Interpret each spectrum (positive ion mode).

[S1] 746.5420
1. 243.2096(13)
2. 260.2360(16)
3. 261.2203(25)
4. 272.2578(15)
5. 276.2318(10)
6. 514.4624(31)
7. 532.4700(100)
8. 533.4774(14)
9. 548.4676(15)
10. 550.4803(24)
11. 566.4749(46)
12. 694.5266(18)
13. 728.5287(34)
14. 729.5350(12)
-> Ion C40H76NO11+, likely [M+H]+ of C40H75NO11; structure open. Confidence 0.87. Observed at 737 s.
Peaks: 728.5287: C40H74NO10+; 566.4749: C34H64NO5+; 550.4803: C34H64NO4+; 548.4676: C34H62NO4+; 533.4774: C31H65O6+; 276.2318: C18H30NO+; 272.2578: C16H34NO2+; 261.2203: C18H29O+; 260.2360: C18H30N+; 243.2096: C18H27+

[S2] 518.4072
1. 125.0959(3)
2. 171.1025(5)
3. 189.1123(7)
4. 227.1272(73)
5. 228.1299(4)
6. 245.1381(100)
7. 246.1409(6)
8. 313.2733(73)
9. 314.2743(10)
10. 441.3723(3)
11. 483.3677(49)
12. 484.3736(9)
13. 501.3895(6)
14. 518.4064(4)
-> Ion formula probably C28H56NO7+. Observed at 739 s.
Peaks: 518.4064: C28H56NO7+ precursor; 483.3677: C28H51O6+; 313.2733: C19H37O3+; 245.1381: C12H21O5+; 227.1272: C12H19O4+; 189.1123: C9H17O4+; 171.1025: C9H15O3+

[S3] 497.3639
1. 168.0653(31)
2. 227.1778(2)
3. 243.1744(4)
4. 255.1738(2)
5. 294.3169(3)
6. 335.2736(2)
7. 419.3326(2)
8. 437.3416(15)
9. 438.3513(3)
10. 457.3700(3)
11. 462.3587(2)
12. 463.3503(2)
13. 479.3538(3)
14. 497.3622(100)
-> Ion formula probably C32H49O4+. Observed at 739 s.

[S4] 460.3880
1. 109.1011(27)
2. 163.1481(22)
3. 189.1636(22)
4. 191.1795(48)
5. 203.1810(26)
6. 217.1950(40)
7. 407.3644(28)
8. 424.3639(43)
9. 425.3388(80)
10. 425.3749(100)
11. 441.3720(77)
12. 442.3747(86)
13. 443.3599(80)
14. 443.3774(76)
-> Ion formula probably C28H50N3O2+. Observed at 739 s.

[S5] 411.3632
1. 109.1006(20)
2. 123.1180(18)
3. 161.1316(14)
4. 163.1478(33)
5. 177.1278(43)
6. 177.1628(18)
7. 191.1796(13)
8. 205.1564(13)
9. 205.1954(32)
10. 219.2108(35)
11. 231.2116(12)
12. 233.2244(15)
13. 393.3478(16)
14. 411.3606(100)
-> Ion C29H47O+, likely [M+H]+ of C29H46O; structure open. Confidence 0.85. Observed at 741 s.
Peaks: 411.3606: C29H47O+ precursor; 231.2116: C17H27+; 219.2108: C16H27+; 205.1954: C15H25+; 191.1796: C14H23+; 177.1628: C13H21+; 177.1278: C12H17O+; 109.1006: C8H13+

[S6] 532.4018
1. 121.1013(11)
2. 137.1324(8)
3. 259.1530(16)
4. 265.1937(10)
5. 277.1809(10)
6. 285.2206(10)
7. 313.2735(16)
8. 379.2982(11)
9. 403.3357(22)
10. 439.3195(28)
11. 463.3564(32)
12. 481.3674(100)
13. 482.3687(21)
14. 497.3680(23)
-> Ion C32H54NO5+, likely [M+NH4]+ of C32H50O5; structure open. Observed at 744 s.

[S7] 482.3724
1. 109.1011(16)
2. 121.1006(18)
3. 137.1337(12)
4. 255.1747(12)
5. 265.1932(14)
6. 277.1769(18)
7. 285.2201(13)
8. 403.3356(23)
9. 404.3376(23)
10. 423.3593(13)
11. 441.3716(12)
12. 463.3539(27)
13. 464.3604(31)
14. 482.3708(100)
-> Ion formula probably C32H49O3+. What was isolated is the M+1 isotope of that ion. Observed at 746 s.

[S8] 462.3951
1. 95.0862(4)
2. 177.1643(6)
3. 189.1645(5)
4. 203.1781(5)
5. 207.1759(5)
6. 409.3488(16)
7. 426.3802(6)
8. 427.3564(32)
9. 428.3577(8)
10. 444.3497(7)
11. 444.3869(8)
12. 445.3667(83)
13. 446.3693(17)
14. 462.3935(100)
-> Ion C29H52NO3+, likely [M+NH4]+ of C29H48O3; structure open. A better scan would help confirm this. Confidence 0.90. Observed at 747 s.
Peaks: 462.3935: C29H52NO3+ precursor; 445.3667: C29H49O3+; 427.3564: C29H47O2+; 189.1645: C14H21+; 177.1643: C13H21+; 95.0862: C7H11+

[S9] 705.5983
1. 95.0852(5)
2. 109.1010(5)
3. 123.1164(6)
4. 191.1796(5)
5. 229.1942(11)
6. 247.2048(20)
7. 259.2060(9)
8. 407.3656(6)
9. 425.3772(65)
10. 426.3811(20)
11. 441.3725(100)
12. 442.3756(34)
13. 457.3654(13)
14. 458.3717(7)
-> Fragments with one fitting formula: 109.1010 C8H13+. No confident formula. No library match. Observed at 747 s.

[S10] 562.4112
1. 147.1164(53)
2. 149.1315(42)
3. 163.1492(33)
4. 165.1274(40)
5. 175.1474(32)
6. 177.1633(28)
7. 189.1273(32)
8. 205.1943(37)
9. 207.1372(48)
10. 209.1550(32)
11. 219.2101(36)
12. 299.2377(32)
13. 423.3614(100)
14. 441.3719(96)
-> Ion formula probably C33H56NO6+. Confidence 0.63. Observed at 749 s.
Peaks: 441.3719: C30H49O2+; 423.3614: C30H47O+; 299.2377: C21H31O+; 219.2101: C16H27+; 207.1372: C13H19O2+; 205.1943: C15H25+; 189.1273: C13H17O+; 177.1633: C13H21+; 165.1274: C11H17O+

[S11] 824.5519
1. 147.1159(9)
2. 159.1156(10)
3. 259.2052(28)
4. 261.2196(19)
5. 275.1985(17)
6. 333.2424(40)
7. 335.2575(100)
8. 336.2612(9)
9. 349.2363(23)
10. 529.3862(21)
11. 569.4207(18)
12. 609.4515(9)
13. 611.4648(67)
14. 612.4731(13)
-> No confident formula. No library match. Observed at 750 s.

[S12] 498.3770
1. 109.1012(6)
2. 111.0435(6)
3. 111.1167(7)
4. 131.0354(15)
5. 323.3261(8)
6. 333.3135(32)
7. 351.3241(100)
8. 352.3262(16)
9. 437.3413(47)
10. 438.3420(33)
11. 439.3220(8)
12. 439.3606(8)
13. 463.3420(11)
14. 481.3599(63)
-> Fragments with one fitting formula: 111.1167 C8H15+, 109.1012 C8H13+. No confident formula. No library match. Observed at 752 s.

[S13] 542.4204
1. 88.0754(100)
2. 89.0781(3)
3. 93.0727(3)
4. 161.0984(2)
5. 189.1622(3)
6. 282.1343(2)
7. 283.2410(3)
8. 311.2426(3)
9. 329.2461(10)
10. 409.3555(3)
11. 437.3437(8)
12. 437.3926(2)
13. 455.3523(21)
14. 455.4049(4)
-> Ion formula probably C34H56NO4+. Confidence 0.85. Observed at 754 s.
Possible structures for C34H55NO4 [M+H]+ (probability): CC1CCC2(C(=O)N(CCO)CCO)CCC3(C)C(=CCC4C5(C)CCC(=O)C(C)(C)C5CCC43C)C2C1C 18%; C=C(C)C1CCC2(C(=O)N3CCOCC3)CCC3(C)C(CCC4C5(C)CCC(O)C(C)(CO)C5CCC43C)C12 13%; none of these 69%
Peaks: 455.3523: C30H47O3+; 437.3437: C30H45O2+; 329.2461: C22H33O2+; 88.0754: C4H10NO+

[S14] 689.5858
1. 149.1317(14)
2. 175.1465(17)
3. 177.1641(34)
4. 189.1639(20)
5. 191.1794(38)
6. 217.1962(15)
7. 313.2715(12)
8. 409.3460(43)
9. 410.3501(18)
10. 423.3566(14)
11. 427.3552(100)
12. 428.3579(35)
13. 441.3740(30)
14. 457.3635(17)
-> Ion formula probably C47H77O3+. Confidence 0.56. Observed at 755 s.
Peaks: 441.3740: C30H49O2+; 427.3552: C29H47O2+; 409.3460: C29H45O+; 217.1962: C16H25+; 191.1794: C14H23+; 189.1639: C14H21+; 177.1641: C13H21+

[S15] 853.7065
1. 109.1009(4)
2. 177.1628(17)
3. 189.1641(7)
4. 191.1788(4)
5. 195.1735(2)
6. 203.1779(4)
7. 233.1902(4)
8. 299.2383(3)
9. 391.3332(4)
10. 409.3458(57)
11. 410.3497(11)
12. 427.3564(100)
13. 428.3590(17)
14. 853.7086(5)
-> Ion formula probably C58H93O4+. Confidence 0.77. Observed at 756 s.
Peaks: 853.7086: C58H93O4+ precursor; 427.3564: C29H47O2+; 409.3458: C29H45O+; 191.1788: C14H23+; 189.1641: C14H21+; 177.1628: C13H21+; 109.1009: C8H13+

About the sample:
Source given for the study: eudicotyledons
Mass spectrometer: Maxis II q-TOF
Preparation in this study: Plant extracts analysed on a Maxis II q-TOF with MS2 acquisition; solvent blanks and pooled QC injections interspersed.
Data set: Various plant parts
Tags: Euphorbia, LC-MS
